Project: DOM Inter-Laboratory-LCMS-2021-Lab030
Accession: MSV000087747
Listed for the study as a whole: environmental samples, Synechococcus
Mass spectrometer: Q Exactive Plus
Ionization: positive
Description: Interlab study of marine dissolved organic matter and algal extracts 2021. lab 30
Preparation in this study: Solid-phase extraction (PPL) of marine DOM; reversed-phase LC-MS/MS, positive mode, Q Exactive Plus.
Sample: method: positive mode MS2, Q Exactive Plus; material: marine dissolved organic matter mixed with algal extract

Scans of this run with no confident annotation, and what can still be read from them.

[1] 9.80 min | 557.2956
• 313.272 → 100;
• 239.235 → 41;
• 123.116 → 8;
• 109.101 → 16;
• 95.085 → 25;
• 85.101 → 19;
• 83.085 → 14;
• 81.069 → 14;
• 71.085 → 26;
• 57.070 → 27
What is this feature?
Probably SQMG 16:0, C25H48O11S, as [M+H]+. Estimated probability 0.73.
Assigned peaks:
- 313.272 C19H37O3+
- 239.235 C16H31O+
- 123.116 C9H15+
- 109.101 C8H13+
- 95.085 C7H11+
- 85.101 C6H13+
- 83.085 C6H11+
- 81.069 C6H9+
- 71.085 C5H11+
- 57.070 C4H9+

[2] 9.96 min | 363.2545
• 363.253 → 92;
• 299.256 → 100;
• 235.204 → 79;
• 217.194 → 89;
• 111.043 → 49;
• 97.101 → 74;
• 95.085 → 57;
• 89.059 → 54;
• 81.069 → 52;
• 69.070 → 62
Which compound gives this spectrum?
C18H36NO6+; most likely C18H32O6 as [M+NH4]+. No structure assigned. What was isolated is the M+1 isotope of that ion. Estimated probability 0.76.

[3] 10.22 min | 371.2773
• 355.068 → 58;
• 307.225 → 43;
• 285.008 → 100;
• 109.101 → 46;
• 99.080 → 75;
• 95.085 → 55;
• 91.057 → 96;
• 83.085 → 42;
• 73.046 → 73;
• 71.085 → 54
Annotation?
C21H39O5+; most likely C21H38O5 as [M+H]+. No structure assigned. A better scan would help confirm this. Estimated probability 0.82.
Assigned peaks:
- 307.225 C19H31O3+
- 109.101 C8H13+
- 99.080 C6H11O+
- 95.085 C7H11+
- 83.085 C6H11+
- 71.085 C5H11+

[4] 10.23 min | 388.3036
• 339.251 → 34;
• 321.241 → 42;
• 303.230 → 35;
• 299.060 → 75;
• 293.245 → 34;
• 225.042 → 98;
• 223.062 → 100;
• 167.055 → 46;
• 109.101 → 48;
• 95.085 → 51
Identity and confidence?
C21H42NO5+; most likely C21H38O5 as [M+NH4]+. No structure assigned. Estimated probability 0.89.
Assigned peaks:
- 339.251 C20H35O4+
- 321.241 C20H33O3+
- 303.230 C20H31O2+
- 293.245 C19H33O2+
- 109.101 C8H13+
- 95.085 C7H11+

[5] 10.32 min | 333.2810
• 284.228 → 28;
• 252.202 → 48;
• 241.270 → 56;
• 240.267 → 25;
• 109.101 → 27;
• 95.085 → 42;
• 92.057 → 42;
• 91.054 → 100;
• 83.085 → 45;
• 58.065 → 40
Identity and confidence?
Ion formula C18H38NO4+; adduct and structure open. What was isolated is the M+1 isotope of that ion. Estimated probability 0.97.

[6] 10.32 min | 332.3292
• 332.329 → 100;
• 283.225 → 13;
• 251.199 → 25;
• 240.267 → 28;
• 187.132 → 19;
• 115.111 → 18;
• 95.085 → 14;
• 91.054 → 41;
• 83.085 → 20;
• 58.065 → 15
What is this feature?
Ion formula C23H42N+; adduct and structure open.

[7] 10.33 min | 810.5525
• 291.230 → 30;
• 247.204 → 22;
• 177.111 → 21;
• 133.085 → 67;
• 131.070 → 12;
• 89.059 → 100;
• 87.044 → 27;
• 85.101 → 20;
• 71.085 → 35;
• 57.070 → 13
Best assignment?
Tentatively CCCCCCCCCc1ccc(OCCOCCOCCOCCOCCOCCOCCOCCOCCOCCOCCOCCOCCO)cc1 or a related isomer (C41H76O14, [M+NH4]+). Estimated probability 0.52.
Assigned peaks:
- 291.230 C19H31O2+
- 247.204 C17H27O+
- 177.111 C8H17O4+
- 133.085 C6H13O3+
- 131.070 C6H11O3+
- 89.059 C4H9O2+
- 87.044 C4H7O2+
- 85.101 C6H13+
- 71.085 C5H11+
- 57.070 C4H9+
Candidates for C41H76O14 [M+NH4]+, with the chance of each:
- CCCCCCCCCc1ccc(OCCOCCOCCOCCOCCOCCOCCOCCOCCOCCOCCOCCOCCO)cc1, p=0.23
- CCCCCCC(C)(C)c1ccc(OCCOCCOCCOCCOCCOCCOCCOCCOCCOCCOCCOCCOCCO)cc1, p=0.05
- CCC(C)CCC(CC)c1ccc(OCCOCCOCCOCCOCCOCCOCCOCCOCCOCCOCCOCCOCCO)cc1, p=0.05
- CCCCCC(C)(CC)c1ccc(OCCOCCOCCOCCOCCOCCOCCOCCOCCOCCOCCOCCOCCO)cc1, p=0.03
- other, p=0.64

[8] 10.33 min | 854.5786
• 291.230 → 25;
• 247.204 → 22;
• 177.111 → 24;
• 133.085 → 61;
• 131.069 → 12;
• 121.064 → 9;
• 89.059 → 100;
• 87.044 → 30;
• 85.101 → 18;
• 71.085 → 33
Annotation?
Tentatively CCCCCCCCCc1ccc(OCCOCCOCCOCCOCCOCCOCCOCCOCCOCCOCCOCCOCCOCCO)cc1 or a related isomer (C43H80O15, [M+NH4]+). Estimated probability 0.52.
Assigned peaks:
- 291.230 C19H31O2+
- 247.204 C17H27O+
- 177.111 C8H17O4+
- 133.085 C6H13O3+
- 131.069 C6H11O3+
- 121.064 C8H9O+
- 89.059 C4H9O2+
- 87.044 C4H7O2+
- 85.101 C6H13+
- 71.085 C5H11+
Candidates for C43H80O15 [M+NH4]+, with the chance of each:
- CCCCCCCCCc1ccc(OCCOCCOCCOCCOCCOCCOCCOCCOCCOCCOCCOCCOCCOCCO)cc1, p=0.33
- CCC(C)CCC(CC)c1ccc(OCCOCCOCCOCCOCCOCCOCCOCCOCCOCCOCCOCCOCCOCCO)cc1, p=0.06
- CCCCCCC(C)(C)c1ccc(OCCOCCOCCOCCOCCOCCOCCOCCOCCOCCOCCOCCOCCOCCO)cc1, p=0.04
- other, p=0.57

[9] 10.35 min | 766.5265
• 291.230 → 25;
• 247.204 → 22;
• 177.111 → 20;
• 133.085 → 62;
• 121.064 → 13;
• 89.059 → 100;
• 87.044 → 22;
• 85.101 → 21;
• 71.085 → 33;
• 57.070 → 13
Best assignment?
Tentatively CCCCCCCCCc1ccc(OCCOCCOCCOCCOCCOCCOCCOCCOCCOCCOCCOCCO)cc1 or a related isomer (C39H72O13, [M+NH4]+). Estimated probability 0.52.
Assigned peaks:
- 291.230 C19H31O2+
- 247.204 C17H27O+
- 177.111 C8H17O4+
- 133.085 C6H13O3+
- 121.064 C8H9O+
- 89.059 C4H9O2+
- 87.044 C4H7O2+
- 85.101 C6H13+
- 71.085 C5H11+
- 57.070 C4H9+
Candidates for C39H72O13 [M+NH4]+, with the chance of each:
- CCCCCCCCCc1ccc(OCCOCCOCCOCCOCCOCCOCCOCCOCCOCCOCCOCCO)cc1, p=0.33
- CCCCCCC(C)(C)c1ccc(OCCOCCOCCOCCOCCOCCOCCOCCOCCOCCOCCOCCO)cc1, p=0.04
- other, p=0.63

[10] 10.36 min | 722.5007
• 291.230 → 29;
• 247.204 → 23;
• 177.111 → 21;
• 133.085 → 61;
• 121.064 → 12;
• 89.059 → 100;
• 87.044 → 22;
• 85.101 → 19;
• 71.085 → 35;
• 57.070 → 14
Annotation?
Tentatively CCCCCCCCCc1ccc(OCCOCCOCCOCCOCCOCCOCCOCCOCCOCCOCCO)cc1 or a related isomer (C37H68O12, [M+NH4]+). Likely class: Phenol ethers. Estimated probability 0.53.
Assigned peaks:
- 291.230 C19H31O2+
- 247.204 C17H27O+
- 177.111 C8H17O4+
- 133.085 C6H13O3+
- 121.064 C8H9O+
- 89.059 C4H9O2+
- 87.044 C4H7O2+
- 85.101 C6H13+
- 71.085 C5H11+
- 57.070 C4H9+
Candidates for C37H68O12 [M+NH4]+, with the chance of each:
- CCCCCCCCCc1ccc(OCCOCCOCCOCCOCCOCCOCCOCCOCCOCCOCCO)cc1, p=0.37
- CCCCCCC(C)(C)c1ccc(OCCOCCOCCOCCOCCOCCOCCOCCOCCOCCOCCO)cc1, p=0.11
- CCC(C)CCC(CC)c1ccc(OCCOCCOCCOCCOCCOCCOCCOCCOCCOCCOCCO)cc1, p=0.06
- other, p=0.46

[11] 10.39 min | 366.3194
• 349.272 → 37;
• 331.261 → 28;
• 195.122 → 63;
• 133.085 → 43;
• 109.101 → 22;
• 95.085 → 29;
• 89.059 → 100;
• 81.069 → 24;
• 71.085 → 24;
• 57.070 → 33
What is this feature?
Tentative composition C19H44NO5+. Estimated probability 0.57.
Assigned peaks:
- 195.122 C8H19O5+
- 109.101 C8H13+
- 95.085 C7H11+
- 81.069 C6H9+
- 71.085 C5H11+
- 57.070 C4H9+

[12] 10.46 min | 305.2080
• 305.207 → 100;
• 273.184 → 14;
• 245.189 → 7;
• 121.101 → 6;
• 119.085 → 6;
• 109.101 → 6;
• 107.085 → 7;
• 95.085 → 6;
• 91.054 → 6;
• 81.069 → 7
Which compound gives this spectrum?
Tentative composition C17H30NaO3+. Estimated probability 0.59.
Assigned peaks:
- 305.207 C17H30NaO3+ precursor
- 245.189 C17H25O+
- 121.101 C9H13+
- 119.085 C9H11+
- 109.101 C8H13+
- 107.085 C8H11+
- 95.085 C7H11+
- 91.054 C7H7+
- 81.069 C6H9+

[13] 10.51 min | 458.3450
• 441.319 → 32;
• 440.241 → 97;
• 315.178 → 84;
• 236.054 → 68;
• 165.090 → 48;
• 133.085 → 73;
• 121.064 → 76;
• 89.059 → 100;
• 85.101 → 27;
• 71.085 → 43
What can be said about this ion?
Tentatively CCCCCCCCCc1ccc(OCCOCCOCCOCCOCCO)cc1 or a related isomer (C25H44O6, [M+NH4]+). Estimated probability 0.51.
Assigned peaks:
- 441.319 C25H45O6+
- 315.178 C16H27O6+
- 165.090 C10H13O2+
- 121.064 C8H9O+
- 85.101 C6H13+
- 71.085 C5H11+
Candidates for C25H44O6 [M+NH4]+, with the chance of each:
- CCCCCCCCCc1ccc(OCCOCCOCCOCCOCCO)cc1, p=0.14
- CCCCCCC(C)(C)c1ccc(OCCOCCOCCOCCOCCO)cc1, p=0.07
- other, p=0.79

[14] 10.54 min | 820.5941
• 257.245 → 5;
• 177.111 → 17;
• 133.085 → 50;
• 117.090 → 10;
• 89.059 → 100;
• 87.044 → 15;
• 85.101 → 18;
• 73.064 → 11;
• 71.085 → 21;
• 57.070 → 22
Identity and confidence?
C40H86NO15+; most likely C40H82O15 as [M+NH4]+. No structure assigned. Estimated probability 0.88.
Assigned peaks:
- 257.245 C16H33O2+
- 177.111 C8H17O4+
- 133.085 C6H13O3+
- 117.090 C6H13O2+
- 89.059 C4H9O2+
- 87.044 C4H7O2+
- 85.101 C6H13+
- 73.064 C4H9O+
- 71.085 C5H11+
- 57.070 C4H9+
Candidates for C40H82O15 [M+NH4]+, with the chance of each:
- CCCCCCCCCCCCOCCOCCOCCOCCOCCOCCOCCOCCOCCOCCOCCOCCOCCOCCO, p=0.42
- other, p=0.58

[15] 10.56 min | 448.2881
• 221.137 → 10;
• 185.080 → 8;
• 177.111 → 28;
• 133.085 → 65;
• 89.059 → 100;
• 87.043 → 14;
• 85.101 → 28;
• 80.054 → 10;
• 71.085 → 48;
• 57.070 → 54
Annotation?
Tentative composition C22H42NO8+. Estimated probability 0.56.
Assigned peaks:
- 221.137 C10H21O5+
- 185.080 C9H13O4+
- 177.111 C8H17O4+
- 133.085 C6H13O3+
- 89.059 C4H9O2+
- 87.043 C4H7O2+
- 85.101 C6H13+
- 71.085 C5H11+
- 57.070 C4H9+

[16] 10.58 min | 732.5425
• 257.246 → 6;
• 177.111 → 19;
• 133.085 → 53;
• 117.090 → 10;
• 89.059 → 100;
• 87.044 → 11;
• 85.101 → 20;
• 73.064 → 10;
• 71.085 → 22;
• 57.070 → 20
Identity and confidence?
Tentatively CCCCCCCCCCCCOCCOCCOCCOCCOCCOCCOCCOCCOCCOCCOCCOCCO or a related isomer (C36H74O13, [M+NH4]+). Likely class: Organooxygen compounds. Estimated probability 0.53.
Assigned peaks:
- 257.246 C16H33O2+
- 177.111 C8H17O4+
- 133.085 C6H13O3+
- 117.090 C6H13O2+
- 89.059 C4H9O2+
- 87.044 C4H7O2+
- 85.101 C6H13+
- 73.064 C4H9O+
- 71.085 C5H11+
- 57.070 C4H9+
Candidates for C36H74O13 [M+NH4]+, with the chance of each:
- CCCCCCCCCCCCOCCOCCOCCOCCOCCOCCOCCOCCOCCOCCOCCOCCO, p=0.53
- other, p=0.47

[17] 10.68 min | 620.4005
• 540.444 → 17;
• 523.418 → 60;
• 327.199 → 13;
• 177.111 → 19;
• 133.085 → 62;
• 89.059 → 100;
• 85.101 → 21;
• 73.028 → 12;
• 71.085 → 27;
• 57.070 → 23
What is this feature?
Tentatively CCCCCCCCCCCCCCOCCOCCOCCOCCOCCOCCOCCOS(=O)(=O)O or a related isomer (C28H58O11S, [M+NH4]+). Estimated probability 0.70.
Assigned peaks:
- 523.418 C28H59O8+
- 327.199 C14H31O8+
- 177.111 C8H17O4+
- 133.085 C6H13O3+
- 89.059 C4H9O2+
- 85.101 C6H13+
- 73.028 C3H5O2+
- 71.085 C5H11+
- 57.070 C4H9+
Candidates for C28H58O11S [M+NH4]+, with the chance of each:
- CCCCCCCCCCCCCCOCCOCCOCCOCCOCCOCCOCCOS(=O)(=O)O, p=0.70
- other, p=0.30

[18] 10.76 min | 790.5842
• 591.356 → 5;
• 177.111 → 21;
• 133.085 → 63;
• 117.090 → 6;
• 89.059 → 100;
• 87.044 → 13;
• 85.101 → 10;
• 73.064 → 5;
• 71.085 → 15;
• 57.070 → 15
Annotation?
C39H84NO14+; most likely C39H80O14 as [M+NH4]+. No structure assigned. Estimated probability 0.89.
Assigned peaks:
- 591.356 C26H55O14+
- 177.111 C8H17O4+
- 133.085 C6H13O3+
- 117.090 C6H13O2+
- 89.059 C4H9O2+
- 87.044 C4H7O2+
- 85.101 C6H13+
- 73.064 C4H9O+
- 71.085 C5H11+
- 57.070 C4H9+
Candidates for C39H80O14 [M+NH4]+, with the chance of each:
- CCCCCCCCCCCCCOCCOCCOCCOCCOCCOCCOCCOCCOCCOCCOCCOCCOCCO, p=0.26
- CC(C)CCCCCCCCCCOCCOCCOCCOCCOCCOCCOCCOCCOCCOCCOCCOCCOCCO, p=0.05
- other, p=0.69

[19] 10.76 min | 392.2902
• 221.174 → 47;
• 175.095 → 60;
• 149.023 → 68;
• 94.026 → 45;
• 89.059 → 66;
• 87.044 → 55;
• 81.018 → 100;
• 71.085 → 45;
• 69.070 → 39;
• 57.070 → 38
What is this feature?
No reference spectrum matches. Formula candidates: C20H43NO4P+, score 0.17. Low-mass fragments fit 89.059 C4H9O2+, 87.044 C4H7O2+, 71.085 C5H11+, 69.070 C5H9+, 57.070 C4H9+.

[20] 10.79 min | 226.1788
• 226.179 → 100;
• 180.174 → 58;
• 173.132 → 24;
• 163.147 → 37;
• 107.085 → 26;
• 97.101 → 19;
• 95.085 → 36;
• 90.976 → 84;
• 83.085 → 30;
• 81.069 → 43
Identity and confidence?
Tentative composition C13H24NO2+. Estimated probability 0.88.
Assigned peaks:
- 226.179 C13H24NO2+ precursor
- 180.174 C12H22N+
- 173.132 C13H17+
- 163.147 C12H19+
- 107.085 C8H11+
- 97.101 C7H13+
- 95.085 C7H11+
- 83.085 C6H11+
- 81.069 C6H9+

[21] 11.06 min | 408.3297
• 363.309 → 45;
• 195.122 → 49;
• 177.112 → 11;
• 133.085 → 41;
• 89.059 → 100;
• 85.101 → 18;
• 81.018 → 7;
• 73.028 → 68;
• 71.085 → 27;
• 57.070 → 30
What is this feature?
Tentatively 2-[2-[2-(2-dodecoxyethoxy)ethoxy]ethoxy]ethyl formate, CCCCCCCCCCCCOCCOCCOCCOCCOC=O or a related isomer (C21H42O6, [M+NH4]+). Estimated probability 0.69.
Assigned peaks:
- 363.309 C20H43O5+
- 195.122 C8H19O5+
- 85.101 C6H13+
- 81.018 CH5O4+
- 73.028 C3H5O2+
- 71.085 C5H11+
- 57.070 C4H9+
Candidates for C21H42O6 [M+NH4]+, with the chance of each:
- 2-[2-[2-(2-dodecoxyethoxy)ethoxy]ethoxy]ethyl formate, CCCCCCCCCCCCOCCOCCOCCOCCOC=O, p=0.69
- other, p=0.31

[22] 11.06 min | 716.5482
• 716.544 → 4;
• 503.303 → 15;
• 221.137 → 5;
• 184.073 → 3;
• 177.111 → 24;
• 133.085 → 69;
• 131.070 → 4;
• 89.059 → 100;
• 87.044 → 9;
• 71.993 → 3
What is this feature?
C36H78NO12+; most likely C36H74O12 as [M+NH4]+. No structure assigned. Likely class: Organooxygen compounds. Estimated probability 0.77.
Assigned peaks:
- 716.544 C36H78NO12+ precursor
- 503.303 C22H47O12+
- 221.137 C10H21O5+
- 177.111 C8H17O4+
- 133.085 C6H13O3+
- 89.059 C4H9O2+
- 87.044 C4H7O2+
Candidates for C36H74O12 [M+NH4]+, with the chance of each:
- CCCCCCCCCCCCCCOCCOCCOCCOCCOCCOCCOCCOCCOCCOCCOCCO, p=0.46
- other, p=0.54

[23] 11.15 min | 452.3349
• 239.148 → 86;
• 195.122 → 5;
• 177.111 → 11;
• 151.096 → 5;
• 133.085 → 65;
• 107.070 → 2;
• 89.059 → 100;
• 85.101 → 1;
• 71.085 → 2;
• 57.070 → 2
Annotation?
Tentative composition C26H46NO5+. This spectrum alone may not be enough to confirm it. Estimated probability 0.68.
Assigned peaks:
- 195.122 C8H19O5+
- 151.096 C6H15O4+
Candidates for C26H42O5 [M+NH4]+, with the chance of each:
- CC(C)C1=CC2=C(CC1)C1(C)CCCC(C)(C(=O)OCCOCCOCCO)C1CC2, p=0.25
- C=CC1(C)CCC2C(=CCC3C(C)(C(=O)OCCOCCOCCO)CCCC23C)C1, p=0.11
- other, p=0.64

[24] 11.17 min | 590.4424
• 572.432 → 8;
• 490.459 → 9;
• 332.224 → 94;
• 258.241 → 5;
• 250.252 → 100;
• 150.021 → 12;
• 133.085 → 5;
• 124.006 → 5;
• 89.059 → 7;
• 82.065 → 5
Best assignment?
C32H64NO6S+; most likely C32H63NO6S as [M+H]+. No structure assigned. Estimated probability 0.86.
Assigned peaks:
- 572.432 C32H62NO5S+
- 490.459 C32H60NO2+
- 332.224 C17H34NO3S+
- 258.241 C15H32NO2+
- 250.252 C17H32N+
- 150.021 C4H8NO3S+
- 124.006 C2H6NO3S+
- 82.065 C5H8N+
Candidates, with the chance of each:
- CC(C)CCCCCCCCCC=CC(O)C(CS(=O)(=O)O)NC(=O)C(O)CCCCCCCCCCC(C)C as [M+H]+, p=0.44
- CCCCCCCCCCCCC=CC(O)C(CS(=O)(=O)O)NC(=O)C(O)CCCCCCCCCCCCC as [M+H]+, p=0.10
- RIF-1, CC(C)CCCCCCCCCCC(O)C(=O)NC(CS(=O)(=O)O)C(O)CC(O)CCCCCCCCCC(C)C as [M+H-H2O]+, p=0.03
- other, p=0.43

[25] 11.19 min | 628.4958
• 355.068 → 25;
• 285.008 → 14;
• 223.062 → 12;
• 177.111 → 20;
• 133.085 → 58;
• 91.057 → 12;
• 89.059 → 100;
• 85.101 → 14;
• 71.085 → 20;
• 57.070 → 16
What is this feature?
C32H70NO10+; most likely C32H66O10 as [M+NH4]+. No structure assigned. Estimated probability 0.96.
Assigned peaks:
- 177.111 C8H17O4+
- 133.085 C6H13O3+
- 89.059 C4H9O2+
- 85.101 C6H13+
- 71.085 C5H11+
- 57.070 C4H9+
Candidates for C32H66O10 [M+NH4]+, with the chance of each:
- CCCCCCCCCCCCCCOCCOCCOCCOCCOCCOCCOCCOCCOCCO, p=0.30
- other, p=0.70

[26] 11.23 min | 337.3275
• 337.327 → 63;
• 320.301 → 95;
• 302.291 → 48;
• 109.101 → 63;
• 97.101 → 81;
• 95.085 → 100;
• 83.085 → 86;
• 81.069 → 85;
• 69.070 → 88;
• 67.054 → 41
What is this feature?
Probably FA 22:2 amide, C22H41NO, as [M+H]+. What was isolated is the M+1 isotope of that ion. Estimated probability 0.87.

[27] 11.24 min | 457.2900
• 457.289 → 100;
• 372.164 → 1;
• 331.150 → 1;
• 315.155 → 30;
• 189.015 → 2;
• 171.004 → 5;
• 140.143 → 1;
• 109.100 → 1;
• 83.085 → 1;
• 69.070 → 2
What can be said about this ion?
C26H42NaO5+; most likely C26H42O5 as [M+Na]+. No structure assigned. Estimated probability 0.85.
Assigned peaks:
- 457.289 C26H42NaO5+ precursor
- 331.150 C17H24NaO5+
- 315.155 C17H24NaO4+
- 189.015 C8H6NaO4+
- 83.085 C6H11+
- 69.070 C5H9+

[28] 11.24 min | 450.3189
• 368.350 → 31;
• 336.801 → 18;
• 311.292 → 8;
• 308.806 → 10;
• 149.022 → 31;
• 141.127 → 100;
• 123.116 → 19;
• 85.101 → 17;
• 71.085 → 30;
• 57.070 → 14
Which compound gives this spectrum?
Ion formula C26H44NO5+; adduct and structure open. A better scan would help confirm this. Estimated probability 0.96.
Assigned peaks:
- 311.292 C20H39O2+
- 149.022 C8H5O3+
- 141.127 C9H17O+
- 123.116 C9H15+
- 85.101 C6H13+
- 71.085 C5H11+
- 57.070 C4H9+

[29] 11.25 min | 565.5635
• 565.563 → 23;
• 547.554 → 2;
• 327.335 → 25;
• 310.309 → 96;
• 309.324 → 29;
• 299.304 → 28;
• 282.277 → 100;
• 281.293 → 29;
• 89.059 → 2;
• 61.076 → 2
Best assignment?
Likely N-[2-(hexadecanoylamino)ethyl]octadecanamide, CCCCCCCCCCCCCCCCCC(=O)NCCNC(=O)CCCCCCCCCCCCCCC or a close isomer (C36H72N2O2, [M+H]+). Likely class: Fatty Acyls. Estimated probability 0.73.
Assigned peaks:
- 565.563 C36H73N2O2+ precursor
- 327.335 C20H43N2O+
- 310.309 C20H40NO+
- 309.324 C20H41N2+
- 299.304 C18H39N2O+
- 282.277 C18H36NO+
- 281.293 C18H37N2+
Candidates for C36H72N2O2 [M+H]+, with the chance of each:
- N-[2-(hexadecanoylamino)ethyl]octadecanamide, CCCCCCCCCCCCCCCCCC(=O)NCCNC(=O)CCCCCCCCCCCCCCC, p=0.73
- other, p=0.27

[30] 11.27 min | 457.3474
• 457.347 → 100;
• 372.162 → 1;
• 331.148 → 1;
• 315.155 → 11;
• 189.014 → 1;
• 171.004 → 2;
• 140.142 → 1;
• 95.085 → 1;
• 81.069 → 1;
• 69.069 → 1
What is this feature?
Ion formula C24H50NaO6+; adduct and structure open. This ion alone may not settle the call.

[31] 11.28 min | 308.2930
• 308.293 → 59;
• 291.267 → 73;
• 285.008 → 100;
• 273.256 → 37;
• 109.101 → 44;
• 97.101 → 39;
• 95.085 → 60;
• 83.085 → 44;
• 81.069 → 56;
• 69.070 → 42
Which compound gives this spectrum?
Ion formula C20H38NO+; adduct and structure open. Estimated probability 1.00.
Assigned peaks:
- 308.293 C20H38NO+ precursor
- 291.267 C20H35O+
- 273.256 C20H33+
- 109.101 C8H13+
- 97.101 C7H13+
- 95.085 C7H11+
- 83.085 C6H11+
- 81.069 C6H9+
- 69.070 C5H9+

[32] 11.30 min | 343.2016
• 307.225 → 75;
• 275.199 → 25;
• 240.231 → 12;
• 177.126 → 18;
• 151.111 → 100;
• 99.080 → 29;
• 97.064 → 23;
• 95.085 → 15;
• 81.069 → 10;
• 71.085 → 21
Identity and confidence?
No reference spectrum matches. No confident formula. Losses from the precursor: HCl to 307.225. Low-mass fragments fit 151.111 C10H15O+, 99.080 C6H11O+, 97.064 C6H9O+, 95.085 C7H11+, 81.069 C6H9+, 71.085 C5H11+.

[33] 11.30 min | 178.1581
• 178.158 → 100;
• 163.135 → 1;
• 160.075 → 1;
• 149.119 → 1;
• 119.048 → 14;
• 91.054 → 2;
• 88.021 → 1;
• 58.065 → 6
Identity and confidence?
Tentative composition C12H20N+.

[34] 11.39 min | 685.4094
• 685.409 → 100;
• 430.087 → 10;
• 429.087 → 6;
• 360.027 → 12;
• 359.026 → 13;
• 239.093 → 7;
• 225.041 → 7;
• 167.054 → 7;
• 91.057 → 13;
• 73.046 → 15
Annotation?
Reads as siloxane background ion. Estimated probability 0.95.
